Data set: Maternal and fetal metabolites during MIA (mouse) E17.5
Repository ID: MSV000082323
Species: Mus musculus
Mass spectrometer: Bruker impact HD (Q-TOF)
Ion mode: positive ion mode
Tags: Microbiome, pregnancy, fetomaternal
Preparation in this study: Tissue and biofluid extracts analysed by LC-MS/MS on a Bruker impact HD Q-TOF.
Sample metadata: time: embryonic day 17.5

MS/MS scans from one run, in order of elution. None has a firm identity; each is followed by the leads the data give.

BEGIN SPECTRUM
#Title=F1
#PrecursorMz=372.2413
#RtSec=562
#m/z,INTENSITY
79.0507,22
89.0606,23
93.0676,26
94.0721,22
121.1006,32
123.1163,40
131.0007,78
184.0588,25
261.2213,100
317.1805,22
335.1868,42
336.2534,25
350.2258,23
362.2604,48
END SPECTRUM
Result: By mass alone: 123.1163 C9H15+, 121.1006 C9H13+. Formula: undetermined. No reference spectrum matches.

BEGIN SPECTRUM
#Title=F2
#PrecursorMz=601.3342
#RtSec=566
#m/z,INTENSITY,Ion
155.0085,8,C3H8O5P+
184.0716,2,
261.0367,3,
285.2734,2,
335.0735,3,
341.3044,100,C21H41O3+
342.3069,16,
343.3113,2,
421.2602,2,
429.3137,2,
565.3126,6,C27H50O10P+
583.3221,20,C27H52O11P+
584.3295,4,
601.3412,2,
END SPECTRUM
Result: Probably LPI 18:0, C27H53O12P, as [M+H]+.

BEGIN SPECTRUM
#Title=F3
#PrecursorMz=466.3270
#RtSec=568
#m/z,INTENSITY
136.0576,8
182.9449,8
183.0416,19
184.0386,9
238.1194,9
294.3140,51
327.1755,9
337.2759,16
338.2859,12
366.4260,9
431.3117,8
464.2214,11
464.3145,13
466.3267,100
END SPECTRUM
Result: Ion formula probably C23H49NO6P+. This scan alone may not settle the call.

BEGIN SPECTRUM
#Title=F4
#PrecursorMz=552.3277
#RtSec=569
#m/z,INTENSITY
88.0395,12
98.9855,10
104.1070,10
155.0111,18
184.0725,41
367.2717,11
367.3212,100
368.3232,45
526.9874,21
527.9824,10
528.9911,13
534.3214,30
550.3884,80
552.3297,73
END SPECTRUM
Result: Ion formula probably C26H51NO9P+.

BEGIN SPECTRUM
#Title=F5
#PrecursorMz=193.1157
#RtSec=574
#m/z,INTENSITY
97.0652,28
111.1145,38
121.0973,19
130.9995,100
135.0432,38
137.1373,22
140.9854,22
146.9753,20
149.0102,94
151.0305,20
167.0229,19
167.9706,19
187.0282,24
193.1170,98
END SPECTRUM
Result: Formula: undetermined. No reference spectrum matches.

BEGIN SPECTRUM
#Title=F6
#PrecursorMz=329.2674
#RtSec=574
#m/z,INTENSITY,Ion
109.1028,12,
121.0984,29,
135.1166,10,C10H15+
137.1299,13,
157.1172,9,
219.2135,49,
237.2199,100,C16H29O+
238.2266,29,
255.2338,13,
256.2383,8,
311.2577,77,C19H35O3+
312.2604,11,
327.3829,14,
329.2705,38,C19H37O4+ (precursor)
END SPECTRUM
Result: A weak lead: MG 16:1, C19H36O4, [M+H]+. This scan alone may not settle the call.

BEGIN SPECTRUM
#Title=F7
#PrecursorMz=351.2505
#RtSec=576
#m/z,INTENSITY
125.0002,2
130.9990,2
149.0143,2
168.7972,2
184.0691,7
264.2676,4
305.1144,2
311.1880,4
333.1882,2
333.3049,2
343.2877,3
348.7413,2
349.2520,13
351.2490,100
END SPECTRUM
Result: Ion formula C19H36NaO4+; adduct and structure open. This ion alone may not settle the call.

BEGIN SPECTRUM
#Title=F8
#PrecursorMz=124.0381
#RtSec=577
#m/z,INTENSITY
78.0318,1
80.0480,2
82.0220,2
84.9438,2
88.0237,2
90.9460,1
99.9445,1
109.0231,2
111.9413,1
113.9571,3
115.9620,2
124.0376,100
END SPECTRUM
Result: Losses from the precursor: CO2 to 80.0480, CH2O2 to 78.0318. Formula: undetermined. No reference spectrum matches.
